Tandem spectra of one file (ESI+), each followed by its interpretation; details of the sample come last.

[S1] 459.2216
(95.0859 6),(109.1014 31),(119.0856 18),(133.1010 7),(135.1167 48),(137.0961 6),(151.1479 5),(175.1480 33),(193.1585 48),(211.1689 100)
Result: Tentatively CC1=CC(=O)CC(C)(C)C1CCC(C)OC1OC(COC(=O)CC(=O)O)C(O)C(O)C1O or a related isomer (C22H34O10, [M+H]+). Class: Fatty Acyls. Eluted at 5.2 min.
Candidates for C22H34O10 [M+H]+, with the chance of each: CC1=CC(=O)CC(C)(C)C1CCC(C)OC1OC(COC(=O)CC(=O)O)C(O)C(O)C1O 0.70; something else 0.30
Assigned peaks: 211.1689 C13H23O2+; 193.1585 C13H21O+; 175.1480 C13H19+; 151.1479 C11H19+; 137.0961 C9H13O+; 135.1167 C10H15+; 133.1010 C10H13+; 119.0856 C9H11+; 109.1014 C8H13+; 95.0859 C7H11+

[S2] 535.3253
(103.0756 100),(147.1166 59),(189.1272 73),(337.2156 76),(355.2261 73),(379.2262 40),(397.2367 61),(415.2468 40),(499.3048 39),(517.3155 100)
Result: Ion formula probably C30H47O8+. Eluted at 5.2 min.
Assigned peaks: 517.3155 C30H45O7+ (H2O lost); 499.3048 C30H43O6+ (2 H2O lost); 415.2468 C25H35O5+ (C5H12O3 lost); 355.2261 C23H31O3+ (C7H16O5 lost); 189.1272 C13H17O+; 147.1166 C11H15+; 103.0756 C5H11O2+

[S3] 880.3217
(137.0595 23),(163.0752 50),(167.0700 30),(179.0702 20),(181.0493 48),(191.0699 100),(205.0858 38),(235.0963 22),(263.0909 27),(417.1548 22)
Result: Ion formula probably C41H54NO20+. Eluted at 5.3 min.
Assigned peaks: 417.1548 C22H25O8+; 263.0909 C14H15O5+; 235.0963 C13H15O4+; 205.0858 C12H13O3+; 191.0699 C11H11O3+; 181.0493 C9H9O4+; 179.0702 C10H11O3+; 167.0700 C9H11O3+; 163.0752 C10H11O2+; 137.0595 C8H9O2+

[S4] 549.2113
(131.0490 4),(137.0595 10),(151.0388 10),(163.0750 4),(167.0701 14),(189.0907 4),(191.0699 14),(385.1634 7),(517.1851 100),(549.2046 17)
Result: Ion formula probably C31H33O9+. Another ion of the same compound would help confirm this. Eluted at 5.1 min.
Assigned peaks: 517.1851 C30H29O8+ (CH4O lost); 385.1634 C22H25O6+ (C9H8O3 lost); 191.0699 C11H11O3+; 189.0907 C12H13O2+; 167.0701 C9H11O3+; 151.0388 C8H7O3+; 137.0595 C8H9O2+

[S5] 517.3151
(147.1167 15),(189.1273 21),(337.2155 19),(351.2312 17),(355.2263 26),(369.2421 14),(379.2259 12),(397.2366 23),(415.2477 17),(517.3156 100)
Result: Ion formula probably C30H45O7+. Eluted at 5.2 min.
Assigned peaks: 517.3156 precursor; 415.2477 C25H35O5+ (C5H10O2 lost); 397.2366 C25H33O4+ (C5H12O3 lost); 369.2421 C24H33O3+ (C6H12O4 lost); 355.2263 C23H31O3+ (C7H14O4 lost); 351.2312 C24H31O2+ (C6H14O5 lost); 337.2155 C23H29O2+ (C7H16O5 lost); 189.1273 C13H17O+; 147.1167 C11H15+

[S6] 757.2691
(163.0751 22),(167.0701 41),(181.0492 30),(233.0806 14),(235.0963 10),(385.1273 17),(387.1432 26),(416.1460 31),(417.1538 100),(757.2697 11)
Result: Ion formula probably C38H45O16+. Eluted at 5.2 min.
Assigned peaks: 757.2697 precursor; 417.1538 C22H25O8+; 416.1460 C22H24O8+•; 387.1432 C21H23O7+; 385.1273 C21H21O7+; 235.0963 C13H15O4+; 233.0806 C13H13O4+; 181.0492 C9H9O4+; 167.0701 C9H11O3+; 163.0751 C10H11O2+

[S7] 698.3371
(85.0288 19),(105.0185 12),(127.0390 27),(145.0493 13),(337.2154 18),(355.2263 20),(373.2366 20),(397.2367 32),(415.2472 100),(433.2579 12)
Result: Likely formula C34H48O14 ([M+NH4]+, ion C34H52NO14+). Eluted at 5.3 min.
Candidates for C34H48O14 [M+NH4]+, with the chance of each: CC12CCC3C(CCC4=CC(OC5OCC(OC6OC(CO)C(O)C(O)C6O)C(O)C5O)CCC43C=O)C1(O)CCC2C1=CC(=O)OC1 0.08; CC(=O)OCC12CCC(OC3OC(COC(=O)CC(=O)O)C(O)C(O)C3O)CC1CCC1C2CCC2(C)C(C3=CC(=O)OC3)CCC12O (in silico) 0.03; something else 0.89
Assigned peaks: 433.2579 C25H37O6+; 415.2472 C25H35O5+; 397.2367 C25H33O4+; 373.2366 C23H33O4+; 355.2263 C23H31O3+; 337.2154 C23H29O2+; 145.0493 C6H9O4+; 127.0390 C6H7O3+; 105.0185 C3H5O4+; 85.0288 C4H5O2+

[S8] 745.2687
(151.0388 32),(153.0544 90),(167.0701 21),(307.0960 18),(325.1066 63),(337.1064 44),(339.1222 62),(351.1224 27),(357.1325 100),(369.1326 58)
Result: Ion formula probably C37H45O16+. Class: 2-arylbenzofuran flavonoids. Eluted at 5.1 min.
Assigned peaks: 369.1326 C21H21O6+; 357.1325 C20H21O6+; 351.1224 C21H19O5+; 339.1222 C20H19O5+; 337.1064 C20H17O5+; 325.1066 C19H17O5+; 307.0960 C19H15O4+; 167.0701 C9H11O3+; 153.0544 C8H9O3+; 151.0388 C8H7O3+

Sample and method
Organism or sample type: Veronicastrum virginicum
Instrument: Orbitrap Fusion
Study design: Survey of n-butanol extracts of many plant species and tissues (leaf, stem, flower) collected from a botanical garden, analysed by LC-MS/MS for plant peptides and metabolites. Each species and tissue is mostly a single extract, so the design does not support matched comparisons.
Material: stem
Setting: botanical garden, adult live plants
Project: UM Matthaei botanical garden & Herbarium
